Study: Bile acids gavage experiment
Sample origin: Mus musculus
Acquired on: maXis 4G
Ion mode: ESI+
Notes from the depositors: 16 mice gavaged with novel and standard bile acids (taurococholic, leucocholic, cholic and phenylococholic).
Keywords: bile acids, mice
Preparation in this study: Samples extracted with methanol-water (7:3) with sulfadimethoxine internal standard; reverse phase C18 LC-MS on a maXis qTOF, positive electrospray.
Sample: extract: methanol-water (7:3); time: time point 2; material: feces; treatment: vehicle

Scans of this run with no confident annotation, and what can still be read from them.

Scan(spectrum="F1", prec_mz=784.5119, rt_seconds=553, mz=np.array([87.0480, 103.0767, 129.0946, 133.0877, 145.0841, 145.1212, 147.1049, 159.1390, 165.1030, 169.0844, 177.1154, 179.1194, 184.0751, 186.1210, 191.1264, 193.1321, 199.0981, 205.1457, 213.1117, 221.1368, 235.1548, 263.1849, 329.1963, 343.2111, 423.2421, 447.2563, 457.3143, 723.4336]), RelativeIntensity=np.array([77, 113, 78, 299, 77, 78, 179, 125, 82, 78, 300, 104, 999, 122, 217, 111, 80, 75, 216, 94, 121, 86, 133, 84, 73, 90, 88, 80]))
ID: Small ions: 159.1390 C9H19O2+, 103.0767 C5H11O2+.

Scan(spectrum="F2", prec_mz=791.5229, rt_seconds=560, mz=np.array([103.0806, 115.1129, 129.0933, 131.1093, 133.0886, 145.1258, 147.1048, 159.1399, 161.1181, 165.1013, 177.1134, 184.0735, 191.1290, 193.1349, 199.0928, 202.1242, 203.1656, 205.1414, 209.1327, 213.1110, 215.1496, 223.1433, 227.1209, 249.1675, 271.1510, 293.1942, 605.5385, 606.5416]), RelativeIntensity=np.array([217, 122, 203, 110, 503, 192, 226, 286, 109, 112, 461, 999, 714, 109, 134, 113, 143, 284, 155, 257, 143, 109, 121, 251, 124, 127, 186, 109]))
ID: Small ions: 161.1181 C8H17O3+, 115.1129 C7H15O+.

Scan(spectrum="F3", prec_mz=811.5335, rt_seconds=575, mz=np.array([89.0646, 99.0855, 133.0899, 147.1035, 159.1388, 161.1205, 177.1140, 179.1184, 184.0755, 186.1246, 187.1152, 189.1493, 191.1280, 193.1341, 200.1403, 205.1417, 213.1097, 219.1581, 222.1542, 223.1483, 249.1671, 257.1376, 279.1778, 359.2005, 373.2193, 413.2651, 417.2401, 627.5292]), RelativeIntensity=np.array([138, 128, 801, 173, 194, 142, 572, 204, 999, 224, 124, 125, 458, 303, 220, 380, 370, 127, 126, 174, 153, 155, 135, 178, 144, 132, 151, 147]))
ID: Best ion formula, uncertain: C44H77NO10P+. The selected precursor is its M+1 isotope peak.

Scan(spectrum="F4", prec_mz=824.5433, rt_seconds=591, mz=np.array([89.0656, 129.0933, 133.0881, 147.1044, 151.0838, 175.1380, 177.1165, 184.0697, 191.1281, 199.0963, 213.1109, 215.1465, 227.1270, 230.1481, 249.1761, 267.8307, 273.1893, 279.1620, 297.1876, 343.2082, 373.2223, 385.2478, 505.3389, 519.3194, 756.4496, 756.5580, 757.5574, 758.5748]), RelativeIntensity=np.array([154, 109, 260, 117, 129, 110, 325, 105, 328, 168, 97, 258, 99, 142, 114, 94, 110, 94, 109, 94, 120, 106, 104, 112, 113, 999, 386, 111]), ion=["", "", "", "C10H13N+•", "", "", "", "", "C9H19O4+", "C10H15O4+", "C11H17O4+", "", "C12H19O4+", "", "", "", "", "", "C20H25O2+", "C25H27O+", "C19H33O7+", "", "", "", "", "", "", ""])
ID: Best ion formula, uncertain: C45H79NO10P+. This scan alone may not settle the call.

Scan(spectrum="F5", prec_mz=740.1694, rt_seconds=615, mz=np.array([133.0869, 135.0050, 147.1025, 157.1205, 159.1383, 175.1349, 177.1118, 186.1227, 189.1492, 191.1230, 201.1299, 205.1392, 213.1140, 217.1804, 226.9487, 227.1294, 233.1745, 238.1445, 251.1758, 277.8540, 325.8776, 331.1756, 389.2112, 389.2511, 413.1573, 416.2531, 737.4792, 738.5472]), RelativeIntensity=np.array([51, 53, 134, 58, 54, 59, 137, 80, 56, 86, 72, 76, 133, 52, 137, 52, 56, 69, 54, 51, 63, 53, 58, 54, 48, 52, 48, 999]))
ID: Small ions: 147.1025 C7H15O3+, 133.0869 C6H13O3+.

Scan(spectrum="F6", prec_mz=425.2116, rt_seconds=677, mz=np.array([121.0658, 123.0450, 137.0611, 158.9661, 177.0883, 179.0715, 179.1102, 181.0857, 193.0853, 195.1003, 197.0835, 209.0773, 221.1125, 222.9107, 223.0934, 224.9036, 226.9532, 231.1011, 235.1330, 237.1107, 238.1170, 240.9191, 242.9149, 251.1272, 295.1520, 423.2033, 423.2359, 425.2082]), RelativeIntensity=np.array([158, 566, 122, 999, 132, 236, 153, 411, 324, 181, 132, 126, 149, 134, 155, 129, 449, 112, 143, 594, 130, 362, 132, 153, 351, 156, 320, 112]), ion=["C8H9O+", "C7H7O2+", "C8H9O2+", "", "C9H14NaO2+", "C10H11O3+", "", "C10H13O3+", "", "", "", "C9H14NaO4+", "", "", "C10H16NaO4+", "", "", "", "C14H19O3+", "", "", "", "", "", "C14H24NaO5+", "", "", ""])
ID: Best ion formula, uncertain: C20H34NaO8+. The call may need more than this one scan.

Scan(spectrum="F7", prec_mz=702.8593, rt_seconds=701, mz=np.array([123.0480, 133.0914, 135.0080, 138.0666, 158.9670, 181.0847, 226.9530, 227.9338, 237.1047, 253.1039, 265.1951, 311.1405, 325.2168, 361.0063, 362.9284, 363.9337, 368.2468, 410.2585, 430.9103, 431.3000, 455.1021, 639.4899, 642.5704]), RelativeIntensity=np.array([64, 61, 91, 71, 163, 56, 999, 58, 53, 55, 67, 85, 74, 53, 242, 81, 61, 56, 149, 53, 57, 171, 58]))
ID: Likely salt cluster ion: C7H14O21P2Na9+. This scan alone may not settle the call.

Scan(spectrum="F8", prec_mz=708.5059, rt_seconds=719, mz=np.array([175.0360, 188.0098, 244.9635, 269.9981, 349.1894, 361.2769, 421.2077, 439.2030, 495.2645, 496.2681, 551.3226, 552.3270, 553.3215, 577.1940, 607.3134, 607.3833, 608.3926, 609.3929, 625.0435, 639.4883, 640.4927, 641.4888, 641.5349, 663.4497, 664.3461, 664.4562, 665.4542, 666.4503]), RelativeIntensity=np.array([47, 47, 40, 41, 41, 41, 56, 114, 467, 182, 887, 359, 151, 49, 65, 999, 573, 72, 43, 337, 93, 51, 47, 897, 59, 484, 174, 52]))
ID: Tentative formulas, best first: C40H70NO9+ 0.09. Neutral losses: C2H7N to 663.4497.

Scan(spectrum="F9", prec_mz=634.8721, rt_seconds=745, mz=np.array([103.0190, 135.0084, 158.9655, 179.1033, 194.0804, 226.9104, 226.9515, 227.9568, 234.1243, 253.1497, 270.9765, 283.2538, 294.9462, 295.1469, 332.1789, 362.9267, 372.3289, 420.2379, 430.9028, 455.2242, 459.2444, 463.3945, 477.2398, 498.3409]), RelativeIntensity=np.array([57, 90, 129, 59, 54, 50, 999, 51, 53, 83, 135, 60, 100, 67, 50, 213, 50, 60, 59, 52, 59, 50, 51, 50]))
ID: Reads as inorganic or metal-containing ion. This scan alone may not settle the call.

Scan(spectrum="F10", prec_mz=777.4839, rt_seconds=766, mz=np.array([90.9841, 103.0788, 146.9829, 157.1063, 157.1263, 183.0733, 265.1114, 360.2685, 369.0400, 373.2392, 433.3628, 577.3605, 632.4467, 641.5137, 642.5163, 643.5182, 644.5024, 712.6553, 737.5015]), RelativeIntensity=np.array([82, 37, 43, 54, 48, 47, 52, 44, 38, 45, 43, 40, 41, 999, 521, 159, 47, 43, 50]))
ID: Best ion formula, uncertain: C42H75KO8P+. This ion alone may not settle the call.

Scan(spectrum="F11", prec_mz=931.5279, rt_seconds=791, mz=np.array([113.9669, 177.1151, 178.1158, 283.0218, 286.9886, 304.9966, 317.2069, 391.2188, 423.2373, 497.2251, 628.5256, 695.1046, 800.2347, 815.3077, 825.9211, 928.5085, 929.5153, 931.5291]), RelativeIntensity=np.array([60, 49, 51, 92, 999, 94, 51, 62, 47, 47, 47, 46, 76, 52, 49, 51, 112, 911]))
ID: Best ion formula, uncertain: C49H81NaO13P+.
